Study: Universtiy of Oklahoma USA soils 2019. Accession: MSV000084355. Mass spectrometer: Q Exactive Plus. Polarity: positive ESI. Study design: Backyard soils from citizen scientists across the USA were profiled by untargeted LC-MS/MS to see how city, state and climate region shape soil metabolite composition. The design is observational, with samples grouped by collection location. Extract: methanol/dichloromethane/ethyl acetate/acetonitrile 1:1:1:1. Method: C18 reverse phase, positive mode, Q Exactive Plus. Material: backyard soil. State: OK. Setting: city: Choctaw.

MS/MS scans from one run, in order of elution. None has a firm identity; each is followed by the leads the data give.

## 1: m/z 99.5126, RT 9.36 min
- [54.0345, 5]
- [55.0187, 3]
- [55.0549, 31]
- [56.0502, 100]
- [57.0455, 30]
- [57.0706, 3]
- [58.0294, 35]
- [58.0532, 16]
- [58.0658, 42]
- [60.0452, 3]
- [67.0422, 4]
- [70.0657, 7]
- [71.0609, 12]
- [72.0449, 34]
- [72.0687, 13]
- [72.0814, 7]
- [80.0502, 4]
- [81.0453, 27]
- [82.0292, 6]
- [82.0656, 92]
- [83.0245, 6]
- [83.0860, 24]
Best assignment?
No confident match or formula.

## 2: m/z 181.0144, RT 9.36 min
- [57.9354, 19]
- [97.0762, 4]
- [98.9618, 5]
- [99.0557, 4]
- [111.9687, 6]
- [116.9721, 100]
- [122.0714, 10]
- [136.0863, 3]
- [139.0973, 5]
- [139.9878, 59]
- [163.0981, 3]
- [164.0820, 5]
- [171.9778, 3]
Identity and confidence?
Reads as inorganic or metal-containing ion.

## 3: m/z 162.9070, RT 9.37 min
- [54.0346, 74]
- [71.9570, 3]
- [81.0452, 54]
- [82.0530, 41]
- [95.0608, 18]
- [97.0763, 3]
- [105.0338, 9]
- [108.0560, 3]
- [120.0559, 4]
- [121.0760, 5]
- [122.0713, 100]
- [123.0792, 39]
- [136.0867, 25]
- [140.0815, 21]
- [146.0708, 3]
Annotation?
Not annotated.

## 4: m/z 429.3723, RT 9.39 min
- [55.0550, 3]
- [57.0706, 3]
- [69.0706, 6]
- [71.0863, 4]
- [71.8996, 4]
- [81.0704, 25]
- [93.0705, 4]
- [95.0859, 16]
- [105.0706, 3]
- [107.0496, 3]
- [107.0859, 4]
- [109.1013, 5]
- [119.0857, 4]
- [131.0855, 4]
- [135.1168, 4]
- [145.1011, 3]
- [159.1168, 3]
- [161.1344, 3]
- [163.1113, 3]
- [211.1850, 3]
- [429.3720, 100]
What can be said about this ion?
Tentative composition C29H49O2+.
Possible structures for C29H48O2 [M+H]+ (probability): CCC(CCC(C)C1CCC2C3C(=O)C=C4CC(O)CCC4(C)C3CCC12C)C(C)C (0.27); Saringosterol, C=CC(O)(CCC(C)C1CCC2C3CC=C4CC(O)CCC4(C)C3CCC12C)C(C)C (0.07); Stigmastane-3,6-dione, CCC(CCC(C)C1CCC2C3CC(=O)C4CC(=O)CCC4(C)C3CCC12C)C(C)C (0.04); 14-methyloctacosa-4,24-dien-1,27-diyne-3,26-diol, C#CC(O)C=CCCCCCCCCCC(C)CCCCCCCCC=CC(O)C#C (0.03); other (0.59)
Fragment ions: m/z 55.0550 C4H7+; m/z 57.0706 C4H9+; m/z 69.0706 C5H9+; m/z 71.0863 C5H11+; m/z 81.0704 C6H9+; m/z 93.0705 C7H9+; m/z 95.0859 C7H11+; m/z 105.0706 C8H9+; m/z 107.0496 C7H7O+; m/z 107.0859 C8H11+; m/z 109.1013 C8H13+; m/z 119.0857 C9H11+; m/z 131.0855 C10H11+; m/z 135.1168 C10H15+; m/z 145.1011 C11H13+; m/z 159.1168 C12H15+; m/z 163.1113 C11H15O+; m/z 429.3720 precursor

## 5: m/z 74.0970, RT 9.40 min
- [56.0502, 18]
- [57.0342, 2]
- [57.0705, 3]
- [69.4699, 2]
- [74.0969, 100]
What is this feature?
Tentative composition C4H12N+.

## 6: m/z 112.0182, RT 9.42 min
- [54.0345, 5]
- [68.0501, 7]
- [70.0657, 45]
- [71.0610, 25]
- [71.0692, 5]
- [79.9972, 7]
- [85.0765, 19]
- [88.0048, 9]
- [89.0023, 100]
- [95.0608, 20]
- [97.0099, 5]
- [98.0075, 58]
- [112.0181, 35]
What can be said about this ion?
Unassigned.

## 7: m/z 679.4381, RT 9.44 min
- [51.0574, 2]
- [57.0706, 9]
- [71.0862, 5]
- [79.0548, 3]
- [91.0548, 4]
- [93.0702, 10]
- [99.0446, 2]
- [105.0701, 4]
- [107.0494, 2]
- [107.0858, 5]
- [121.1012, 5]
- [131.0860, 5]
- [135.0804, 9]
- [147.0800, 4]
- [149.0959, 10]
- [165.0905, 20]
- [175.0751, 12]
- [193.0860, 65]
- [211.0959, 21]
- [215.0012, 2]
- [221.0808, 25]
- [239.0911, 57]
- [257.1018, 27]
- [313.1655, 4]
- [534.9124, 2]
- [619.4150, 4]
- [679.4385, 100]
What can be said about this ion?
Candidate ion formulas, none certain: C36H64NaO10+ (100% of fragment height). By mass alone: 131.0860 C10H11+, 121.1012 C9H13+, 107.0858 C8H11+, 105.0701 C8H9+, 93.0702 C7H9+, 91.0548 C7H7+, 71.0862 C5H11+, 57.0706 C4H9+.

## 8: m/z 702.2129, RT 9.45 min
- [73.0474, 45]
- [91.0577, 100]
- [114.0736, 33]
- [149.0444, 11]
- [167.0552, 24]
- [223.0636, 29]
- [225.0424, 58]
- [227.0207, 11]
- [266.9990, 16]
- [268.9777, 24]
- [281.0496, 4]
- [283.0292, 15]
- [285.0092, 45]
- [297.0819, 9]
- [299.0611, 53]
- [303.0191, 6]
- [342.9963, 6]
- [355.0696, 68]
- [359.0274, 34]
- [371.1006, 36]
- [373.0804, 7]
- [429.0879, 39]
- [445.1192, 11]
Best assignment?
Reads as siloxane background ion.

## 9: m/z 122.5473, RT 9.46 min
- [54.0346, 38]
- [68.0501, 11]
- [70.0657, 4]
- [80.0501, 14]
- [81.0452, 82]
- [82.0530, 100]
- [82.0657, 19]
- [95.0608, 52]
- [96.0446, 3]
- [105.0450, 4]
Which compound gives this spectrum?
Not annotated.

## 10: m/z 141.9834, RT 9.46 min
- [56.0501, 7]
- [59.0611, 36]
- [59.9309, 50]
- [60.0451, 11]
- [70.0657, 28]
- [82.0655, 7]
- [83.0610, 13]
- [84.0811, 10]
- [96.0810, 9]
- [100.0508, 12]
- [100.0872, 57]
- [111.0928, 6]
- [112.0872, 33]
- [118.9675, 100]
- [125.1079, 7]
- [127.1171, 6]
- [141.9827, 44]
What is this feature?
Unknown.

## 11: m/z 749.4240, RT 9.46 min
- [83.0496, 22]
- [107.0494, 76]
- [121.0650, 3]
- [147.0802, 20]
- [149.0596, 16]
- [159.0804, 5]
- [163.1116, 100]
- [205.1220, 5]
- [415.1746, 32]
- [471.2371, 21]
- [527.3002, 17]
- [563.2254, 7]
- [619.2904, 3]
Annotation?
Candidate ion formulas, none certain: C44H61O10+ (100% of fragment height); C39H61N2O12+ (100% of fragment height).

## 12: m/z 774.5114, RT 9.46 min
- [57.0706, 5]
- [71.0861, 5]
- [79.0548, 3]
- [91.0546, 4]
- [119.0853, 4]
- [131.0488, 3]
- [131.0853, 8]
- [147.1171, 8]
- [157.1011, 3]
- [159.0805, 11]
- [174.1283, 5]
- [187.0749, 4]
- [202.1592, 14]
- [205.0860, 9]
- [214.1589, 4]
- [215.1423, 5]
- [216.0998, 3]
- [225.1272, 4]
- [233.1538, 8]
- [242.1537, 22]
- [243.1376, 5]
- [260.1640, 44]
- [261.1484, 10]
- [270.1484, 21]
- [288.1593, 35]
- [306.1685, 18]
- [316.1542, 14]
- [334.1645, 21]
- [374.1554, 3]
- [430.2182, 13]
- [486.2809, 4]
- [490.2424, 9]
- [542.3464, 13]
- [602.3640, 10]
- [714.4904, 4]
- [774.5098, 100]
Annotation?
Mass differences fit C2H4O2 to 714.4904. By mass alone: 174.1283 C12H16N+, 157.1011 C12H13+, 147.1171 C11H15+, 119.0853 C9H11+, 91.0546 C7H7+, 79.0548 C6H7+, 71.0861 C5H11+, 57.0706 C4H9+.

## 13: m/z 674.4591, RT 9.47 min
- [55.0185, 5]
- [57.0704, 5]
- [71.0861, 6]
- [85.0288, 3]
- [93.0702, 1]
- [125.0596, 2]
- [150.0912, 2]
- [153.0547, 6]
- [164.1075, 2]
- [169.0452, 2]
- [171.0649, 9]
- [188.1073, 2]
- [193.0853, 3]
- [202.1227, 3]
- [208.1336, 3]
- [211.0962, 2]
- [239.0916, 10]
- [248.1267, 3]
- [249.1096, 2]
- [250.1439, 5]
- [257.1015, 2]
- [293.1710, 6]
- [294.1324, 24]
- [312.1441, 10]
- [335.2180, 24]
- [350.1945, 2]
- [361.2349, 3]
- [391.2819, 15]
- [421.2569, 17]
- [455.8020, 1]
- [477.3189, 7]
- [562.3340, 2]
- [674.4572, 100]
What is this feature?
Candidate ion formulas, none certain: C37H65NNaO8+ (100% of fragment height). By mass alone: 93.0702 C7H9+, 85.0288 C4H5O2+, 71.0861 C5H11+, 57.0704 C4H9+, 55.0185 C3H3O+.

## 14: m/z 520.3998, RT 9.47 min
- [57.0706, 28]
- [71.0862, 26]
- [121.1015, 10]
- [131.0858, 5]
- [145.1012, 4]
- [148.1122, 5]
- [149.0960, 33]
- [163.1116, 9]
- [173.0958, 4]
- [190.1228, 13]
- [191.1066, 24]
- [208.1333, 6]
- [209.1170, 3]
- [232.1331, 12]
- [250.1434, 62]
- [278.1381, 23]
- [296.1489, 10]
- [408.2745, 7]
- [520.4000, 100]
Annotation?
Tentative composition C31H54NO5+.
Fragment ions: m/z 57.0706 C4H9+; m/z 71.0862 C5H11+; m/z 121.1015 C9H13+; m/z 131.0858 C10H11+; m/z 145.1012 C11H13+; m/z 148.1122 C10H14N+; m/z 149.0960 C10H13O+; m/z 163.1116 C11H15O+; m/z 173.0958 C12H13O+; m/z 190.1228 C12H16NO+; m/z 191.1066 C12H15O2+; m/z 208.1333 C12H18NO2+; m/z 209.1170 C12H17O3+; m/z 232.1331 C14H18NO2+; m/z 250.1434 C14H20NO3+; m/z 278.1381 C15H20NO4+; m/z 296.1489 C15H22NO5+; m/z 408.2745 C23H38NO5+; m/z 520.4000 precursor

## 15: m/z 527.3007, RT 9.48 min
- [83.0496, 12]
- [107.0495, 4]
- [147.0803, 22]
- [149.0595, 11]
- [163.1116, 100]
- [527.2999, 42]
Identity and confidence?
Candidate ion formulas, none certain: C31H43O7+ (100% of fragment height).

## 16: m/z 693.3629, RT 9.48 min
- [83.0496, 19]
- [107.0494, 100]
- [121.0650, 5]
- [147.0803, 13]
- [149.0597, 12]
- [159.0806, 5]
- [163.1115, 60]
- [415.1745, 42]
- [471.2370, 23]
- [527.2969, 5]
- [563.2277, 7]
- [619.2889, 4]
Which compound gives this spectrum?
Candidate ion formulas, none certain: C40H53O10+ (98% of fragment height). The first would be C40H52O10 as [M+H]+. Under C40H53O10+: assigned ions: 619.2889 C36H43O9+, 563.2277 C32H35O9+, 527.2969 C38H39O2+, 471.2370 C27H35O7+, 415.1745 C23H27O7+, 163.1115 C11H15O+, 159.0806 C11H11O+, 149.0597 C9H9O2+, 147.0803 C10H11O+, 121.0650 C8H9O+, 107.0494 C7H7O+, 83.0496 C5H7O+.
